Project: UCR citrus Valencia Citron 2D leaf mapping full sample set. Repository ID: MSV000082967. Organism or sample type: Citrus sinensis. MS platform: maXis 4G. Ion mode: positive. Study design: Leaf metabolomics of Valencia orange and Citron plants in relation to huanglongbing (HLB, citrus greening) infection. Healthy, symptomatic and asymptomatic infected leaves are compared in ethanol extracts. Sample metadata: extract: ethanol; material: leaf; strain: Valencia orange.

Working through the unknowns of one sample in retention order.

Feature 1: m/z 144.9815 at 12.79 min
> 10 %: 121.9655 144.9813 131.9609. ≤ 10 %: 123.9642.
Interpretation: Reads as inorganic or metal-containing ion.

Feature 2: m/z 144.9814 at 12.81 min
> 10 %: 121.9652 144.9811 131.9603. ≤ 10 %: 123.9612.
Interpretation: Reads as inorganic or metal-containing ion.

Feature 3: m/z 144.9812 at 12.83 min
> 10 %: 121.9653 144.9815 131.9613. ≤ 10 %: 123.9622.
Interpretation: Reads as inorganic or metal-containing ion.

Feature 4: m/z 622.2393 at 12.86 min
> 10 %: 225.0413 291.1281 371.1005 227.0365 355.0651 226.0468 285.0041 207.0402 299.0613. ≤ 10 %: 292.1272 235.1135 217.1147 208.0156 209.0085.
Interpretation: Reads as siloxane background ion. This scan alone may not settle the call.

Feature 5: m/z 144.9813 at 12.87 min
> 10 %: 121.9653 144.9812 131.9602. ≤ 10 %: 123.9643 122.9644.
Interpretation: Reads as inorganic or metal-containing ion.

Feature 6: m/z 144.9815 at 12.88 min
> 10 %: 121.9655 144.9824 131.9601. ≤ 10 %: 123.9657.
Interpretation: Reads as inorganic or metal-containing ion.

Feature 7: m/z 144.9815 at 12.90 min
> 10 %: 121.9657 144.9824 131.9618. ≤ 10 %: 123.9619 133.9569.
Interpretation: Reads as inorganic or metal-containing ion.

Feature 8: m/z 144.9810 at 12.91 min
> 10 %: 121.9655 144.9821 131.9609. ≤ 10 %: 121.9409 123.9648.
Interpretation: Reads as inorganic or metal-containing ion.

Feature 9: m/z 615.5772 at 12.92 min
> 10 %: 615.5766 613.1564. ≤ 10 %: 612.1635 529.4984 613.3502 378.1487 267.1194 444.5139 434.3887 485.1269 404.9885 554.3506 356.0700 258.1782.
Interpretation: Best ion formula, uncertain: C38H76N2NaO2+. Another ion of the same compound would help confirm this.

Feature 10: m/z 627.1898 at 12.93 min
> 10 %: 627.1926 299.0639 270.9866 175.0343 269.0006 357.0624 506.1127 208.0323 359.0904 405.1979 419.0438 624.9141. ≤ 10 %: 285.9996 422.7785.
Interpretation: Best ion formula, uncertain: C26H36NaO16+.

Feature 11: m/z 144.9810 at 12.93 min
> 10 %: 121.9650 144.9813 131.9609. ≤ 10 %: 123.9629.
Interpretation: Reads as inorganic or metal-containing ion.

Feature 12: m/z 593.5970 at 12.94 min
> 10 %: 310.3101 [C20H40NO+] 593.5967 [C38H77N2O2+ precursor] 311.3145 309.3232 [C20H41N2+] 327.3376 [C20H43N2O+]. ≤ 10 %: 591.4229 311.2762 590.3826 282.2809 309.3708 417.1223 362.1159 267.1119 337.3636.
Interpretation: C38H77N2O2+; most likely C38H76N2O2 as [M+H]+. No structure assigned. This scan alone may not settle the call.
Ranked candidates for C38H76N2O2 [M+H]+: 0.35 CCCCCCCCCCCCCCCCCC(=O)NCCNC(=O)CCCCCCCCCCCCCCCCC; 0.05 CC(C)CCCCCCCCCCCCCCC(=O)NCCNC(=O)CCCCCCCCCCCCCCC(C)C; 0.60 none of these

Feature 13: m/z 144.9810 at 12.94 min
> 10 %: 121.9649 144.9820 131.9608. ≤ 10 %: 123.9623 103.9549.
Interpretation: Reads as inorganic or metal-containing ion.

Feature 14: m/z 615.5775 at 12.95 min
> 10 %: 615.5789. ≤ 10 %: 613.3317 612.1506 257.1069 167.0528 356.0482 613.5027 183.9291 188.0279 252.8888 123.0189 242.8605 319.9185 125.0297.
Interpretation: Best ion formula, uncertain: C38H76N2NaO2+. Another ion of the same compound would help confirm this.

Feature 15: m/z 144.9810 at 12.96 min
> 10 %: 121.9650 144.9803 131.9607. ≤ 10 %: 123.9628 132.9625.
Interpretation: Reads as inorganic or metal-containing ion.
